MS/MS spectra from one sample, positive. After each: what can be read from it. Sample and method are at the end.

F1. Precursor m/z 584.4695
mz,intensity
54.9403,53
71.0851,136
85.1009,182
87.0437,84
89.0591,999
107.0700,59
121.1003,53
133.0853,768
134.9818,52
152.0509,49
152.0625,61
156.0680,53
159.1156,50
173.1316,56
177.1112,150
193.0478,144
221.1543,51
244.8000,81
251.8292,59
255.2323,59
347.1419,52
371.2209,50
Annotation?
[M+NH4]+ of C30H62O9; a weak lead is CCCCCCCCCCCCCCOCCOCCOCCOCCOCCOCCOCCOCCO or something close to it. Likely class: Organooxygen compounds. Confidence 0.55. Retention time: 1231 s.
Annotated peaks: 71.0851 C5H11+ | 85.1009 C6H13+ | 87.0437 C4H7O2+ | 89.0591 C4H9O2+ | 107.0700 C4H11O3+ | 121.1003 C9H13+ | 133.0853 C6H13O3+ | 159.1156 C12H15+ | 173.1316 C13H17+ | 177.1112 C8H17O4+
Candidates for C30H62O9 [M+NH4]+, with the chance of each: CCCCCCCCCCCCCCOCCOCCOCCOCCOCCOCCOCCOCCO, p=0.55 | other, p=0.45

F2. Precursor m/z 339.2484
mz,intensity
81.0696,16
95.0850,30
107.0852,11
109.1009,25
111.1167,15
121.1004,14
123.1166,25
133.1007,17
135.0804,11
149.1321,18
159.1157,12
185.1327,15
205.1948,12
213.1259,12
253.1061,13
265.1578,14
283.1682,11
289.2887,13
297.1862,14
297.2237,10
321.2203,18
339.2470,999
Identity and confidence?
Low-mass fragments fit 135.0804 C9H11O+, 133.1007 C10H13+, 123.1166 C9H15+, 121.1004 C9H13+, 111.1167 C8H15+, 109.1009 C8H13+, 107.0852 C8H11+, 95.0850 C7H11+, 81.0696 C6H9+. Formula: undetermined. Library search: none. Retention time: 1234 s.

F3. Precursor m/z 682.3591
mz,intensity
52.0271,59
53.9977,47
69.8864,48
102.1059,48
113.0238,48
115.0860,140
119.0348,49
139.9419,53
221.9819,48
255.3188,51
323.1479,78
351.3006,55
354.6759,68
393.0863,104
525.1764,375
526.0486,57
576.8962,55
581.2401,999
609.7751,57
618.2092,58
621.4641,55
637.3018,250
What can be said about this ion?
Neutral losses: C2H7N to 637.3018. Low-mass fragments fit 115.0860 C5H11N2O+. Formula: undetermined. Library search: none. Retention time: 1239 s.

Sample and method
Source given for the study: environmental samples
Acquired on: LTQ Orbitrap Elite
Extract: solid phase extraction, PPL 200 mg
Material: bulk seawater dissolved organic matter
Dataset: IIN - SeaScape2019 Bloom1+2 Bulk Water Community Metabolome (DOM)
MassIVE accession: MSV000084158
